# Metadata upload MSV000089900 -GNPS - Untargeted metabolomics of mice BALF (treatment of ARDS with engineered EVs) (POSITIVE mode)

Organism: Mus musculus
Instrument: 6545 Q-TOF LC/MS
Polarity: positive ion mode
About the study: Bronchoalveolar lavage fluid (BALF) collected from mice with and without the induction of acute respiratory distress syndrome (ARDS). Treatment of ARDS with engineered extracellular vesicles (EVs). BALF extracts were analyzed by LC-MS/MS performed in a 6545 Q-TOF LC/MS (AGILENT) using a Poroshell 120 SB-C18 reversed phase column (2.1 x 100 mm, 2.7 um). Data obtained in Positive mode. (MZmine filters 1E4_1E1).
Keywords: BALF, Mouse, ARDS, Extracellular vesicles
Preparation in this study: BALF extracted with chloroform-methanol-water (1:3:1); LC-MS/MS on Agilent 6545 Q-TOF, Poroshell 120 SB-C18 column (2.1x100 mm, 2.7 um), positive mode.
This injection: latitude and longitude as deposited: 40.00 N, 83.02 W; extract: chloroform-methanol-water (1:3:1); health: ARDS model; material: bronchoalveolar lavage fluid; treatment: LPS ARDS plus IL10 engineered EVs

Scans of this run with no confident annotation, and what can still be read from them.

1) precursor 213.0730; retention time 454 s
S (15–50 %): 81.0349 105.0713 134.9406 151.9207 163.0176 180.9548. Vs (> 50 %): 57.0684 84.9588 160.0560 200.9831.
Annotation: Unassigned.

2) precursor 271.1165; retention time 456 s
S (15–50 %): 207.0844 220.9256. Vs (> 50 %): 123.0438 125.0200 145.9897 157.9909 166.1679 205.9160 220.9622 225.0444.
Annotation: Tentative composition C11H20NaO6+. This spectrum alone may not be enough to confirm it. Much of the strong signal is not assigned to this ion.

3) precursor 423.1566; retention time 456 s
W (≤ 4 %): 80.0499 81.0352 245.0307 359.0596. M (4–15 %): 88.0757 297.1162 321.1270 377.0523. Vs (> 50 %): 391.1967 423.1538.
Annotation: Unknown.

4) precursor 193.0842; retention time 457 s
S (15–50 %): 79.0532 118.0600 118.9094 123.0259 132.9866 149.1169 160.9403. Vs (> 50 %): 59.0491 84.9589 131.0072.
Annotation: Unassigned.

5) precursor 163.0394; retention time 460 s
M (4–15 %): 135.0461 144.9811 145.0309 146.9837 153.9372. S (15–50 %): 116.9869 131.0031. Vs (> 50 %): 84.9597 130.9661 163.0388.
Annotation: Reads as inorganic or metal-containing ion.

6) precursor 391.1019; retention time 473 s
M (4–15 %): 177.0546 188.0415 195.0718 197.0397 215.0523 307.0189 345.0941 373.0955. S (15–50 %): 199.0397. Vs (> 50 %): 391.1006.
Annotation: [M+Na]+ of C17H20O9; a weak lead is 3-O-Feruloylquinic acid, COc1cc(C=CC(=O)OC2CC(O)(C(=O)O)CC(O)C2O)ccc1O or something close to it.

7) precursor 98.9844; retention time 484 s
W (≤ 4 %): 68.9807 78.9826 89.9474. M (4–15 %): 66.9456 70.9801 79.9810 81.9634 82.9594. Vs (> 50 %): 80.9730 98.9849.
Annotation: Reads as inorganic or metal-containing ion.

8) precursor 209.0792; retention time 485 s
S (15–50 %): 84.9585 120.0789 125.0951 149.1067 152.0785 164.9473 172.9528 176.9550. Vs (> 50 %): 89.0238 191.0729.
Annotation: Unassigned.
